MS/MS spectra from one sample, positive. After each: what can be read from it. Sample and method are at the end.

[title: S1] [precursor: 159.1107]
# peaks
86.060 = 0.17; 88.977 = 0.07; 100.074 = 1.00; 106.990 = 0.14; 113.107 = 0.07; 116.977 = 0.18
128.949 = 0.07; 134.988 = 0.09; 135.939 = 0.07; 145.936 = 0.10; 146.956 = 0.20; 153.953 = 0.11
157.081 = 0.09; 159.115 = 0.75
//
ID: By mass alone: 113.107 C6H13N2+, 86.060 C4H8NO+. No formula scored well. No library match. Eluted at 46 s.

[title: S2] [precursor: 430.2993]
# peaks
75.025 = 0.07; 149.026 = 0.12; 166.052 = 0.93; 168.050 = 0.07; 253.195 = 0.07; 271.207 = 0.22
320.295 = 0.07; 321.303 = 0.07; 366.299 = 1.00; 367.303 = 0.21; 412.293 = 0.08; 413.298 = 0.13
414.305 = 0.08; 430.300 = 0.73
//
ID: Tentative formulas, best first: C23H44NO4S+, score 0.20. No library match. Eluted at 389 s.

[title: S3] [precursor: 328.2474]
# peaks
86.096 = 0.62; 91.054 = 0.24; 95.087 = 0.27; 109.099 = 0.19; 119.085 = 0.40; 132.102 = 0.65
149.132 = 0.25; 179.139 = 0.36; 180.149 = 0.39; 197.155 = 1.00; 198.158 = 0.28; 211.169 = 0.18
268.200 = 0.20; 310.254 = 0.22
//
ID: Likely formula C18H33NO4 ([M+H]+, ion C18H34NO4+). Eluted at 332 s.

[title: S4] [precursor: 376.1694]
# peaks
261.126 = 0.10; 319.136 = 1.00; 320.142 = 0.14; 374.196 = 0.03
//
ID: Tentative composition C27H22NO+. Eluted at 146 s.

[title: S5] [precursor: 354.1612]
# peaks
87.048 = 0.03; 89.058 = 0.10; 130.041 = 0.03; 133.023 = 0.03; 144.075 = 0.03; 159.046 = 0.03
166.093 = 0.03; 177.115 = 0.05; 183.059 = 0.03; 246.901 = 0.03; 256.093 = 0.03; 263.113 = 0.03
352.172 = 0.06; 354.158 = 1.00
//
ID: No formula scored well. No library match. Eluted at 185 s.

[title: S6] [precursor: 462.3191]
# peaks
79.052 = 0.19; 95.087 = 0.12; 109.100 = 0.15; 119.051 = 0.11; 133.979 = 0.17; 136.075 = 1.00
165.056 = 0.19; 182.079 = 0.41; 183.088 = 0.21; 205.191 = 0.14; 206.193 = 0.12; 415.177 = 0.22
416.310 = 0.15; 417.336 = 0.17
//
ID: Tentative composition C27H44NO5+. Eluted at 365 s.

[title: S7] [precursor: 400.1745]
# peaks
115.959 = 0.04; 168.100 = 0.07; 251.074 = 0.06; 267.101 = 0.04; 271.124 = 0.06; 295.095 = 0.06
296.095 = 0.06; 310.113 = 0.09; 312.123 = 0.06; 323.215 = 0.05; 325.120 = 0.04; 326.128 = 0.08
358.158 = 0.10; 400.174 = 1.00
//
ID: Ion formula C22H26NO6+; adduct and structure open. This scan alone may not settle the call. Eluted at 211 s.

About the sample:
Species: Homo sapiens
MS platform: maXis
Study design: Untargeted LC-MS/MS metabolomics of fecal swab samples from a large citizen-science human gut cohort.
Material: feces
Clinical group: unhealthy (not otherwise specified)
Extract: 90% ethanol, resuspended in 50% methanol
Study: AmericanGut3K dataset
Keywords: Fecal
